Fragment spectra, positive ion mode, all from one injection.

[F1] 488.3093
(176.9925,43) (C3H7NaO5P+)
(195.0029,8) (C3H9NaO6P+)
(315.2603,6)
(364.9663,8)
(370.0987,6)
(392.2976,6)
(445.2657,52) (C21H43NaO6P+ (loss of C2H5N))
(447.2835,6)
(486.4198,7)
(488.3095,100) (C23H48NNaO6P+ precursor)
Call: Tentatively the lipid LPE O-18:1 (C23H48NO6P, [M+Na]+). RT = 393 s

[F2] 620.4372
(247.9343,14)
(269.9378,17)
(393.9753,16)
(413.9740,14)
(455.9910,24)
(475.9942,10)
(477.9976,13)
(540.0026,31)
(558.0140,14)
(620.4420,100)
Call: Unknown. RT = 413 s

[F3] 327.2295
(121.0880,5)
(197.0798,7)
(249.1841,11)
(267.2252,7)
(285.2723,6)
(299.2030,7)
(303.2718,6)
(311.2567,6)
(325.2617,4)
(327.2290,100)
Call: Composition C20H32NaO2+; not identified further. Another ion of the same compound would help confirm this. RT = 432 s

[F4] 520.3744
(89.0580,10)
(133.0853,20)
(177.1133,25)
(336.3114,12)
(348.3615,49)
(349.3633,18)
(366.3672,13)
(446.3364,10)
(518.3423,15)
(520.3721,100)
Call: Best ion formula, uncertain: C27H55NO6P+. This scan alone may not settle the call. RT = 433 s

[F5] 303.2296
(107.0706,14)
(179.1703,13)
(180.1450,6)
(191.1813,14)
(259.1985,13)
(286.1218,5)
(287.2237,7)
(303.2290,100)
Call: Composition C18H32NaO2+; not identified further. Another ion of the same compound would help confirm this. RT = 435 s

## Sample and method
Organism or sample type: Homo sapiens
Acquired on: maXis
Study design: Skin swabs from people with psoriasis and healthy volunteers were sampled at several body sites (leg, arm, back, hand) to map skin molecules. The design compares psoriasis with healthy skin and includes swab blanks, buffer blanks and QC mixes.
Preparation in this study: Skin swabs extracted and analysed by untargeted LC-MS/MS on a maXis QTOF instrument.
Clinical group: psoriasis
Material: skin swab
Project: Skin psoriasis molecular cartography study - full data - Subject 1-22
